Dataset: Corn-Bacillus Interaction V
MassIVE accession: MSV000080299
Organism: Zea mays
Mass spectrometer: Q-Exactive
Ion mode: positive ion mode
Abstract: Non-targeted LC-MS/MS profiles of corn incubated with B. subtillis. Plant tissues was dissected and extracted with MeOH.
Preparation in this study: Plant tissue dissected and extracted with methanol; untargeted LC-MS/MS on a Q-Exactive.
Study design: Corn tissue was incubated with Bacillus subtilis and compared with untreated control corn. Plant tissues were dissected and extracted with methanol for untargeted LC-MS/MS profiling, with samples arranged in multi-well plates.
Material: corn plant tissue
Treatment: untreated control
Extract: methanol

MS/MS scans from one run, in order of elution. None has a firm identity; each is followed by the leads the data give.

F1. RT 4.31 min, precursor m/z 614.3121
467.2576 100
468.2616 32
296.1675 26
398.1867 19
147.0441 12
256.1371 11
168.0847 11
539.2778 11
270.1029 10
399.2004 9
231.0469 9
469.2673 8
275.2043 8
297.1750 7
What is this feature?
C29H48N3O9S+; most likely C29H47N3O9S as [M+H]+. No structure assigned. Likely class: Carboxylic acids and derivatives. Another ion of the same compound would help confirm this.
Peaks:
147.0441 C9H7O2+
168.0847 C9H14NS+
256.1371 C13H22NO2S+
270.1029 C18H12N3+
275.2043 C15H31O2S+
296.1675 C16H26NO2S+
398.1867 C19H30N2O5S+•
467.2576 C24H39N2O5S+
539.2778 C27H43N2O7S+

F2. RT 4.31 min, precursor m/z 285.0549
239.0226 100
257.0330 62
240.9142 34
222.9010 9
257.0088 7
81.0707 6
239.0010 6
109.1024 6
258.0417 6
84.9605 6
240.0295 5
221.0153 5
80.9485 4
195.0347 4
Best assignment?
Reads as metal adduct ion.

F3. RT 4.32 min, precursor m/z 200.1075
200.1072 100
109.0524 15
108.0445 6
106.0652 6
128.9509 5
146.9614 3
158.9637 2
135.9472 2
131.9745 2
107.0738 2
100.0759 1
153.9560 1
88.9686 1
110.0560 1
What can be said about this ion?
C13H14NO+; most likely C13H13NO as [M+H]+. No structure assigned. This scan alone may not settle the call.
Peaks:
100.0759 C5H10NO+
106.0652 C7H8N+
107.0738 C7H9N+•
108.0445 C6H6NO+
109.0524 C6H7NO+•
200.1072 C13H14NO+ (precursor)

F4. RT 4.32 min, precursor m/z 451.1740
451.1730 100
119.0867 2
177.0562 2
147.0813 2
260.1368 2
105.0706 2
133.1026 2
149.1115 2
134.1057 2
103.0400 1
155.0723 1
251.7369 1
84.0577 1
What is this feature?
Best ion formula, uncertain: C24H28NaO7+. This scan alone may not settle the call.

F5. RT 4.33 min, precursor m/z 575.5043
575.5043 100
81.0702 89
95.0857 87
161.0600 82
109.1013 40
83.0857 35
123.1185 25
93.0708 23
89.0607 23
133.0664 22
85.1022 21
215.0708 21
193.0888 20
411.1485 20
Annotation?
Best ion formula, uncertain: C37H67O4+.
Peaks:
81.0702 C6H9+
83.0857 C6H11+
85.1022 C6H13+
93.0708 C7H9+
95.0857 C7H11+
109.1013 C8H13+
161.0600 C10H9O2+
575.5043 C37H67O4+ (precursor)

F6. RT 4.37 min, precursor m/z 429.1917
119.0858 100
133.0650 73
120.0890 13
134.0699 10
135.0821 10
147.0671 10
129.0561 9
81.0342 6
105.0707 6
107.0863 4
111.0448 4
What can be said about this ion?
Best ion formula, uncertain: C24H29O7+.
Peaks:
81.0342 C5H5O+
105.0707 C8H9+
107.0863 C8H11+
119.0858 C9H11+
133.0650 C9H9O+

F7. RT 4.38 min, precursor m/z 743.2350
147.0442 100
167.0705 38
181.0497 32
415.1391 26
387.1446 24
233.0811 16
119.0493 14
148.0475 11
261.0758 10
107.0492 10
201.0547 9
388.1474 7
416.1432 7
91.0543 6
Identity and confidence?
Small ions: 107.0492 C7H7O+, 91.0543 C7H7+. No formula scored well. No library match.

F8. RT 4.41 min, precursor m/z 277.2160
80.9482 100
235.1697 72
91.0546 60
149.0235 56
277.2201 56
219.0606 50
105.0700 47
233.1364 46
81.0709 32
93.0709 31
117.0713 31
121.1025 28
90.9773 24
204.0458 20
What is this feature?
Precursor loses C3H6 to 235.1697. Small ions: 105.0700 C8H9+, 91.0546 C7H7+. Possible markers: 91.0546 (benzyl or tropylium). No formula scored well. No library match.

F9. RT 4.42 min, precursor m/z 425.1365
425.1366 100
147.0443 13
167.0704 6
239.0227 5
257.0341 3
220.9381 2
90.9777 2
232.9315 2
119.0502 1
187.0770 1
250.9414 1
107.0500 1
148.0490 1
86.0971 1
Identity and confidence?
Small ions: 107.0500 C7H7O+, 86.0971 C5H12N+. No formula scored well. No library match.

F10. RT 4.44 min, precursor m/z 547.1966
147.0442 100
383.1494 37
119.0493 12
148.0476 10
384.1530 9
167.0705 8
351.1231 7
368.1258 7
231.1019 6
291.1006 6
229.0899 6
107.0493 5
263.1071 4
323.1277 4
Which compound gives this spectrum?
C31H31O9+; most likely C31H30O9 as [M+H]+. No structure assigned.
Peaks:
107.0493 C7H7O+
119.0493 C8H7O+
147.0442 C9H7O2+
167.0705 C9H11O3+
231.1019 C14H15O3+
291.1006 C19H15O3+
351.1231 C21H19O5+
383.1494 C22H23O6+

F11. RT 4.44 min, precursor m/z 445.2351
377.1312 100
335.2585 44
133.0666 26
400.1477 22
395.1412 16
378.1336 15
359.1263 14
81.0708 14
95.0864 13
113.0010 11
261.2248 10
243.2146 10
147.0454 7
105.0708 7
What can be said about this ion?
Best ion formula, uncertain: C25H29N6O2+. Another ion of the same compound would help confirm this. Much of the strong signal is not assigned to this ion.

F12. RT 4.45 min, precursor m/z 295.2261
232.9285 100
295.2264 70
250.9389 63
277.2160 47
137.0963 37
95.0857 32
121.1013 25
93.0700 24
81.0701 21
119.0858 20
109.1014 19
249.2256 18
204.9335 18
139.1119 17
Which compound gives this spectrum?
Best ion formula, uncertain: C16H32NaO3+. Another ion of the same compound would help confirm this.

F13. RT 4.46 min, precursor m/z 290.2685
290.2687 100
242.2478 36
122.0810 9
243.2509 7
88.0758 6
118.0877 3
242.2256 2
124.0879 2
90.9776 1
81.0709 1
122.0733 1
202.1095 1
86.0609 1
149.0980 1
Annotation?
C16H36NO3+; most likely C16H35NO3 as [M+H]+. No structure assigned.
Ranked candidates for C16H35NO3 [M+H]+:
N,N-bis(2-hydroxyethyl)dodecan-1-amine oxide, CCCCCCCCCCCC[N+]([O-])(CCO)CCO: 0.46
not listed: 0.54
Peaks:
81.0709 C6H9+
88.0758 C4H10NO+
122.0810 C4H12NO3+
242.2478 C15H32NO+
290.2687 C16H36NO3+ (precursor)

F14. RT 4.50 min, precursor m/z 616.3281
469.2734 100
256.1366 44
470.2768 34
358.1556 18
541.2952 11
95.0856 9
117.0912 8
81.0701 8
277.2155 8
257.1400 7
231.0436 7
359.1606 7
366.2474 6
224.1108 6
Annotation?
Precursor loses C2H5NO2 to 541.2952. Small ions: 117.0912 C6H13O2+, 95.0856 C7H11+, 81.0701 C6H9+. No formula scored well. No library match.

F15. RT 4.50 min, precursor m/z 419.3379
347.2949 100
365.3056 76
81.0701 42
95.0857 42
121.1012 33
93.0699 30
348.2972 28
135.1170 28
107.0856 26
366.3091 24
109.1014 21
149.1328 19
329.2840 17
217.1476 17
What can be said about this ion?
Precursor loses 3 H2O to 365.3056. Small ions: 149.1328 C11H17+, 135.1170 C10H15+, 121.1012 C9H13+, 109.1014 C8H13+, 107.0856 C8H11+, 95.0857 C7H11+, 93.0699 C7H9+, 81.0701 C6H9+. Candidate ion formulas, none certain: C23H47O6+ (65% of fragment height); C24H43N4O2+ (68% of fragment height). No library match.

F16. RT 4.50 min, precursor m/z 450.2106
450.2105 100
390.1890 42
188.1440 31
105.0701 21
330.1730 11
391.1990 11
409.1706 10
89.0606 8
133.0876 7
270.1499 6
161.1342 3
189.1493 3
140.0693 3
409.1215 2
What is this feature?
Precursor loses C2H4O2 to 390.1890. Small ions: 105.0701 C8H9+. No formula scored well. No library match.

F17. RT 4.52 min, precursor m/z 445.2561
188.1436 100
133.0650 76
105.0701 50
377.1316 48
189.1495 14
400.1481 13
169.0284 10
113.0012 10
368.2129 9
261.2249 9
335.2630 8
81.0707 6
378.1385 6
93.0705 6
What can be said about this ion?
Small ions: 105.0701 C8H9+, 93.0705 C7H9+, 81.0707 C6H9+. No formula scored well. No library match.

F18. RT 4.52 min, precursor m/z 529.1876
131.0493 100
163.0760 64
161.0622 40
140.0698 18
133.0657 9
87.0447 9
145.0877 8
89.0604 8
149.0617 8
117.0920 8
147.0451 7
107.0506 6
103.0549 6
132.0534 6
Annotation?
Small ions: 103.0549 C8H7+, 89.0604 C4H9O2+, 87.0447 C4H7O2+. No formula scored well. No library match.

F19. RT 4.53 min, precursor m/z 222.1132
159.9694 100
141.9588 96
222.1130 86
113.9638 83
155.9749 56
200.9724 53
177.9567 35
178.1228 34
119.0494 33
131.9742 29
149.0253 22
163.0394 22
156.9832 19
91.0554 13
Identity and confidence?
Best ion formula, uncertain: C12H16NO3+. This scan alone may not settle the call. Much of the strong signal is not assigned to this ion.

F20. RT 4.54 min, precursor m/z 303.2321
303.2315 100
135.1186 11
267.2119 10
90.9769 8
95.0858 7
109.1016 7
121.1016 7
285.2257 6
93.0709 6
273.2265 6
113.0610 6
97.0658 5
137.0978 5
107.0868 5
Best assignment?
The ion is C20H31O2+.

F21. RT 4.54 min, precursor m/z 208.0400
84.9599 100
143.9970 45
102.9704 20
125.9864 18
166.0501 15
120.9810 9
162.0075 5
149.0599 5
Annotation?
Probably not a sample metabolite as such: calcium adduct ion, CaC7H10N3O2+.

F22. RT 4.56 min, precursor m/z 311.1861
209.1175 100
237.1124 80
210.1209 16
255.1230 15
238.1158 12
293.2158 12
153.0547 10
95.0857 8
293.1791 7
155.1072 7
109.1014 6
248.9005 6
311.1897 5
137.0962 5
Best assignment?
C17H27O5+; most likely C17H26O5 as [M+H]+. No structure assigned.
Peaks:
95.0857 C7H11+
109.1014 C8H13+
137.0962 C9H13O+
153.0547 C8H9O3+
155.1072 C9H15O2+
209.1175 C12H17O3+
237.1124 C13H17O4+
255.1230 C13H19O5+

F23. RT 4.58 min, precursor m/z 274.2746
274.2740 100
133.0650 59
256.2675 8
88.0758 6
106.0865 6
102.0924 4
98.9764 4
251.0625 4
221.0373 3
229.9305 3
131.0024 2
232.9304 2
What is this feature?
The ion is C16H36NO2+.

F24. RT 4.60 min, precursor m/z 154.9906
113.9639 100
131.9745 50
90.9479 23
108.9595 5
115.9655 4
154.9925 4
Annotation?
Reads as inorganic or metal-containing ion.

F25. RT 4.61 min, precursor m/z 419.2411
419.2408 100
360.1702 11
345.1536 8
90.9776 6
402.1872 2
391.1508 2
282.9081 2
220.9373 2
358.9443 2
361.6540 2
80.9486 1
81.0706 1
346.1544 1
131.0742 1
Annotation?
Best ion formula, uncertain: C22H36NaO6+. Another ion of the same compound would help confirm this.

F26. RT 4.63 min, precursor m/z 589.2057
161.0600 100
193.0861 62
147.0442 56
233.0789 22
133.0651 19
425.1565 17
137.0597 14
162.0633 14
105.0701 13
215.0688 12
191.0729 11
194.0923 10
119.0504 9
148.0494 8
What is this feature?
Best ion formula, uncertain: C31H34NaO10+.
Peaks:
105.0701 C8H9+
133.0651 C9H9O+
137.0597 C8H9O2+
147.0442 C9H7O2+
161.0600 C10H9O2+
193.0861 C11H13O3+
215.0688 C11H12NaO3+
233.0789 C11H14NaO4+
425.1565 C22H26NaO7+

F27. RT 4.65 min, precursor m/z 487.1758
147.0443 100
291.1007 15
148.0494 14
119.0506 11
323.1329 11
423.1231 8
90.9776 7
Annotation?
C29H27O7+; most likely C29H26O7 as [M+H]+. No structure assigned. This scan alone may not settle the call.
Peaks:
147.0443 C9H7O2+
291.1007 C19H15O3+
423.1231 C27H19O5+

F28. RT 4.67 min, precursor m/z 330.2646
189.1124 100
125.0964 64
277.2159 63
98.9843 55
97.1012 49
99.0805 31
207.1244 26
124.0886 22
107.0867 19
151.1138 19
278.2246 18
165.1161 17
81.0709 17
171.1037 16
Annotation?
C18H36NO4+; most likely C18H32O4 as [M+NH4]+. No structure assigned.
Peaks:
81.0709 C6H9+
97.1012 C7H13+
99.0805 C6H11O+
125.0964 C8H13O+
189.1124 C9H17O4+
277.2159 C18H29O2+
278.2246 C18H30O2+•

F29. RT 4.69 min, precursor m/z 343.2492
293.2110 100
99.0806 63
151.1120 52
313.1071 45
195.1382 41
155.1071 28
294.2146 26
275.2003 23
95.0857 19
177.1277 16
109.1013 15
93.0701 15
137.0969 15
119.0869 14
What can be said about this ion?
Tentatively the lipid FA 18:2;O3 methyl ester (C19H34O5, [M+H]+).
Peaks:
93.0701 C7H9+
95.0857 C7H11+
99.0806 C6H11O+
109.1013 C8H13+
137.0969 C9H13O+
151.1120 C10H15O+
155.1071 C9H15O2+
177.1277 C12H17O+
195.1382 C12H19O2+
275.2003 C18H27O2+
293.2110 C18H29O3+
